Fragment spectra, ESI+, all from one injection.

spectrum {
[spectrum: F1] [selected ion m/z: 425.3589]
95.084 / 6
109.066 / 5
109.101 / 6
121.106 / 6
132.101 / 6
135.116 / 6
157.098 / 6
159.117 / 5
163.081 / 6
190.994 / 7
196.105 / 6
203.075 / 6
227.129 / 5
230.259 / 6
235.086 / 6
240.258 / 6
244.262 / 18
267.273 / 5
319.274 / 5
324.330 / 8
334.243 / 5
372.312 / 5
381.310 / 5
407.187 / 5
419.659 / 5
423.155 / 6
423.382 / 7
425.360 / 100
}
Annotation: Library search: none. No confident formula. Low-mass fragments fit 159.117 C12H15+, 157.098 C7H13N2O2+, 109.101 C8H13+. Retention 620 s.

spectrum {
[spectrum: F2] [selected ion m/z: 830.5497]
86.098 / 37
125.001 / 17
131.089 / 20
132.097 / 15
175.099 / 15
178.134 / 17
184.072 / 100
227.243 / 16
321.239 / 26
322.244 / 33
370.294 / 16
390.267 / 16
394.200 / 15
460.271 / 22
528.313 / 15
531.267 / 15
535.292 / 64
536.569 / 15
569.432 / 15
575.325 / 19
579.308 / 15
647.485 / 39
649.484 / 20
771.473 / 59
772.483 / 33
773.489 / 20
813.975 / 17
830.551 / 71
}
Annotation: Best ion formula, uncertain: C42H82NNaO11P+. Another ion of the same compound would help confirm this. Retention 475 s.

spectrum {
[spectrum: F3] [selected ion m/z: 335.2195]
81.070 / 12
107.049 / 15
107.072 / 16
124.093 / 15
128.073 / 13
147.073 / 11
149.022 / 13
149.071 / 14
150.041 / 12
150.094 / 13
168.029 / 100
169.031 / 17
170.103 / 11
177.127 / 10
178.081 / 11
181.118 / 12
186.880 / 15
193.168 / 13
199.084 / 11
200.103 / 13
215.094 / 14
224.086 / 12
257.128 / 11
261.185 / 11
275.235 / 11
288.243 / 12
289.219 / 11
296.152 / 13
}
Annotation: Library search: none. No confident formula. Low-mass fragments fit 107.049 C7H7O+, 81.070 C6H9+. Retention 528 s.

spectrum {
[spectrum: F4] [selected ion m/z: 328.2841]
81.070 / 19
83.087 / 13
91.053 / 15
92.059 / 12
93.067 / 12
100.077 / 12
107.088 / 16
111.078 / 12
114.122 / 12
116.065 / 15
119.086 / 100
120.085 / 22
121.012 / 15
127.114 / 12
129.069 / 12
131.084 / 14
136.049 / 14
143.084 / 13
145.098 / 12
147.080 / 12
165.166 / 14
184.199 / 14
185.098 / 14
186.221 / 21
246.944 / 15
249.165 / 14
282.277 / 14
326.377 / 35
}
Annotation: Fragments: 186.221 C12H28N+, 119.086 C9H11+. The ion is C19H38NO3+. Some main peaks are unassigned, so the spectrum may be mixed. Retention 474 s.

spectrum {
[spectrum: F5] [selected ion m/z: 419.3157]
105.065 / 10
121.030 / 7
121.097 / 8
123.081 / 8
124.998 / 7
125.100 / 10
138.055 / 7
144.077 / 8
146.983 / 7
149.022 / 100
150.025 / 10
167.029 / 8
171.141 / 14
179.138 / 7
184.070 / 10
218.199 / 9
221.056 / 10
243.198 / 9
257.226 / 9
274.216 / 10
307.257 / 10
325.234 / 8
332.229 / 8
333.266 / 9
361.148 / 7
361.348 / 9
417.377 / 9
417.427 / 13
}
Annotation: Main product ions: 257.226 C19H29+, 123.081 C8H11O+. Best ion formula, uncertain: C26H43O4+. Retention 628 s.

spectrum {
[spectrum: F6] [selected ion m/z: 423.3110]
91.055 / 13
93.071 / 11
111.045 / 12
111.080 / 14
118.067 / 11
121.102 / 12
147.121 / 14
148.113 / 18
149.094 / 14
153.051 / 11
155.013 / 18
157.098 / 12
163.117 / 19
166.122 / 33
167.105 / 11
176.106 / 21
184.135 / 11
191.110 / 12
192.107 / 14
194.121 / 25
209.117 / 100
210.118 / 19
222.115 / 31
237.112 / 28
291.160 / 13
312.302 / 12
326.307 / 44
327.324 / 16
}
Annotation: Fragment formulas: 237.112 C13H17O4+, 209.117 C12H17O3+, 111.080 C7H11O+, 91.055 C7H7+. Best ion formula, uncertain: C25H43O5+. Some main peaks are unassigned, so the spectrum may be mixed. Retention 549 s.

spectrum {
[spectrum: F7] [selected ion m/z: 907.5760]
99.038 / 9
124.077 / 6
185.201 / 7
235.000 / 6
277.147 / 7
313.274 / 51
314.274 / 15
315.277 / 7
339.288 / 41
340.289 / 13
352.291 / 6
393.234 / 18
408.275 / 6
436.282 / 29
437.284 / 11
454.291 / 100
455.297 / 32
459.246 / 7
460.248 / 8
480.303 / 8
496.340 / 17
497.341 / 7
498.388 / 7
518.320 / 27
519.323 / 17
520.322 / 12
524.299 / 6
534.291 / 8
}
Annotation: Main product ions: 519.323 C23H53O8P2+, 436.282 C21H43NO6P+, 313.274 C19H37O3+, 185.201 C11H25N2+. Best ion formula, uncertain: C42H89N2O14P2+. (p = 0.54). Retention 406 s.

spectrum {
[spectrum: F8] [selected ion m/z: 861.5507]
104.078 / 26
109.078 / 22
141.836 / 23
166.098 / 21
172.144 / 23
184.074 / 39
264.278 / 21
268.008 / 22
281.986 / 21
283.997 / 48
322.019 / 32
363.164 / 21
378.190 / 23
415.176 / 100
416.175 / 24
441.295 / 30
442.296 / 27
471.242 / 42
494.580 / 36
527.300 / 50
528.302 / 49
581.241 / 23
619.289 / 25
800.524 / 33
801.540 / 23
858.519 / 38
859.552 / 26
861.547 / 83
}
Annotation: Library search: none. No confident formula. Low-mass fragments fit 172.144 C8H18N3O+, 166.098 C8H12N3O+. Retention 628 s.

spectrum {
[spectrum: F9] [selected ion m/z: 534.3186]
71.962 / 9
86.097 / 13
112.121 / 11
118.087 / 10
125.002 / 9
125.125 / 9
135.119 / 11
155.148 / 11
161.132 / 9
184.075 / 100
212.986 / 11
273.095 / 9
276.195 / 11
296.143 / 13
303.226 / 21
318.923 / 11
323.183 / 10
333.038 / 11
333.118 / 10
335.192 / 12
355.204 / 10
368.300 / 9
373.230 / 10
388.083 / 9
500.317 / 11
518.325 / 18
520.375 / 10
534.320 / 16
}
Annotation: Assigned ions: 184.075 C5H15NO4P+, 86.097 C5H12N+. Best ion formula, uncertain: C26H49NO8P+. Retention 342 s.

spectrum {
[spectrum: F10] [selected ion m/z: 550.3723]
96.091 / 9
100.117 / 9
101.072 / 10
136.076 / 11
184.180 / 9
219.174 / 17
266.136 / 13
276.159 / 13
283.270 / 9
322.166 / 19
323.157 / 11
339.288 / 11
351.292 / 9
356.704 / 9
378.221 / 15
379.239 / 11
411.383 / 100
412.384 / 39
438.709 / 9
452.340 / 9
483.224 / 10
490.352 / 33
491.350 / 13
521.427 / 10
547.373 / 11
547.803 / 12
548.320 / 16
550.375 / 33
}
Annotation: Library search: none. No confident formula. Precursor loses C2H4O2 to 490.352. Low-mass fragments fit 136.076 C8H10NO+, 101.072 C4H9N2O+. Retention 557 s.

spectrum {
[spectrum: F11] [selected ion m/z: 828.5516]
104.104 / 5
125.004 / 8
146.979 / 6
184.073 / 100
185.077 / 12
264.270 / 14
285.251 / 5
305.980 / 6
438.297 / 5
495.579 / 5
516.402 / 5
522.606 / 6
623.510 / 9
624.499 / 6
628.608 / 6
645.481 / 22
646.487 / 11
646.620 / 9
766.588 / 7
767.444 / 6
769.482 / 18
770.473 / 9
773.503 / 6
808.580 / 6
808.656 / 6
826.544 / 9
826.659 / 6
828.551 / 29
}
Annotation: Fragments: 770.473 C44H69NO8P+, 769.482 C45H70O8P+, 646.487 C42H64NO4+, 438.297 C21H45NO6P+, 264.270 C18H34N+, 184.073 C5H15NO4P+. Likely the lipid PC 40:9 (C48H78NO8P, [M+H]+). (p = 0.74). Retention 555 s.

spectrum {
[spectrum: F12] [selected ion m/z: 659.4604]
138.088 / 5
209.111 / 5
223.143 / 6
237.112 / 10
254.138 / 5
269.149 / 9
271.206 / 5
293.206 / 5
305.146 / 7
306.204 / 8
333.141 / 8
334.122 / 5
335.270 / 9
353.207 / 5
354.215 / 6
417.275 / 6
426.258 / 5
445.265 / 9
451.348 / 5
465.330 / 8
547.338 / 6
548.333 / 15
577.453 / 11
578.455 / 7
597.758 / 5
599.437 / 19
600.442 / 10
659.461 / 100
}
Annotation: Best ion formula, uncertain: C36H64N2NaO7+. This spectrum alone may not be enough to confirm it. (p = 0.54). Retention 599 s.

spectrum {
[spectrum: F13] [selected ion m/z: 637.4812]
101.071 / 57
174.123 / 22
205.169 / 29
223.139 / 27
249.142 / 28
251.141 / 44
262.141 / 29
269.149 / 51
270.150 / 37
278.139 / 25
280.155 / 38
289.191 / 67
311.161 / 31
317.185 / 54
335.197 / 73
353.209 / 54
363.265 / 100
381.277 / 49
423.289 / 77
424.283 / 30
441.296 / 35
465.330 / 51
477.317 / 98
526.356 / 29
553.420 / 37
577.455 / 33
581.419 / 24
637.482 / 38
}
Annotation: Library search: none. No confident formula. Precursor loses C4H8 to 581.419. Low-mass fragments fit 101.071 C4H9N2O+. Retention 598 s.

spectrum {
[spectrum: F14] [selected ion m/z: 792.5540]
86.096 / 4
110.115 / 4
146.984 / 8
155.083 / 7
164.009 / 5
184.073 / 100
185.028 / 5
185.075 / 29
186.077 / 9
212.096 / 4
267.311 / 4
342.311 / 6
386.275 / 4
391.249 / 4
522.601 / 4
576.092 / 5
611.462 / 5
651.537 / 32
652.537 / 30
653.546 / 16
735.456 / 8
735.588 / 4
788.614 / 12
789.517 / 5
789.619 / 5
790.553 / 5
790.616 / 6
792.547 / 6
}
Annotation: Peaks explained: 651.537 C43H71O4+, 184.073 C5H15NO4P+, 155.083 C5H16O3P+, 146.984 C4H4O4P+. Best ion formula, uncertain: C45H79NO8P+. Likely class: Glycerophospholipids. (p = 0.81). Retention 616 s.

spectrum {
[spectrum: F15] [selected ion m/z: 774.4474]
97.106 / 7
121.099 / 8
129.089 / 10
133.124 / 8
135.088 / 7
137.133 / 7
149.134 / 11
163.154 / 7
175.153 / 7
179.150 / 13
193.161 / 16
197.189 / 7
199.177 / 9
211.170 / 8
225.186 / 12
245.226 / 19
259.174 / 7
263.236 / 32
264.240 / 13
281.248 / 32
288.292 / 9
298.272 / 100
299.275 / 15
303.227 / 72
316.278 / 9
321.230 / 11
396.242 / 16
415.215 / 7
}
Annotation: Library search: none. No confident formula. Low-mass fragments fit 149.134 C11H17+, 137.133 C10H17+. Retention 357 s.

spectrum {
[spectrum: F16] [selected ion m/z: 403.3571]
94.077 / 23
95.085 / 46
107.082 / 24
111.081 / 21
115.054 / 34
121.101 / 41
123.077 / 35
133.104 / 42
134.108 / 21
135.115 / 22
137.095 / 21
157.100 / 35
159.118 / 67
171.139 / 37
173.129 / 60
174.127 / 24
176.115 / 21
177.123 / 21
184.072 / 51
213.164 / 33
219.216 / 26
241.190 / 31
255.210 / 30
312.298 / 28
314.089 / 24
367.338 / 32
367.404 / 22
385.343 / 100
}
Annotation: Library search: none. No confident formula. Low-mass fragments fit 121.101 C9H13+, 115.054 C9H7+, 111.081 C7H11O+. Retention 526 s.

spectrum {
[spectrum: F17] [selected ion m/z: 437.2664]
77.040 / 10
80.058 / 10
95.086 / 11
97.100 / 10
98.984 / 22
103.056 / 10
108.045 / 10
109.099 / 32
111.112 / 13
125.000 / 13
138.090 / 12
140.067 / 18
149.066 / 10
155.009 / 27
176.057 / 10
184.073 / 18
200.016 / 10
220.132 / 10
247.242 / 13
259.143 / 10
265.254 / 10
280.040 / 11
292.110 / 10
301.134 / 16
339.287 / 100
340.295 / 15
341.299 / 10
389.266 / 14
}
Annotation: The ion is C21H42O7P+. Retention 454 s.

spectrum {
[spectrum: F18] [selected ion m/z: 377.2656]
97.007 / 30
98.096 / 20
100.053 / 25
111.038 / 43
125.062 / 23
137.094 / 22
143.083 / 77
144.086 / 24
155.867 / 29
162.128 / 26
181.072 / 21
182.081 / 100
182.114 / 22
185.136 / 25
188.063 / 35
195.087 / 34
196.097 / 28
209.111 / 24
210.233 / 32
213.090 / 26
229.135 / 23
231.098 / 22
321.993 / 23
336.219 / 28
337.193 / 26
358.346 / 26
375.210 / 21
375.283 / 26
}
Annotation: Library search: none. No confident formula. Low-mass fragments fit 162.128 C11H16N+, 98.096 C6H12N+. Retention 486 s.

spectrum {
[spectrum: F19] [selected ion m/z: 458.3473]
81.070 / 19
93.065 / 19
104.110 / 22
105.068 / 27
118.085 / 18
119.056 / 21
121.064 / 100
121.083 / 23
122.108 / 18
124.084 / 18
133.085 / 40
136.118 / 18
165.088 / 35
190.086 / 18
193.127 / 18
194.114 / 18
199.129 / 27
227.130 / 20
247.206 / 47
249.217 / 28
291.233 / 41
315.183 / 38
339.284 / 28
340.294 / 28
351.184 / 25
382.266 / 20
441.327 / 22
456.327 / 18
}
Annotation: Fragment formulas: 247.206 C17H27O+, 121.064 C8H9O+. Best ion formula, uncertain: C25H48NO6+. Retention 451 s.

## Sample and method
Source given for the study: Homo sapiens
MS platform: maXis
Run details: food sample: FF12; material: fermented food
Project: CF Sputum vs. Food
Repository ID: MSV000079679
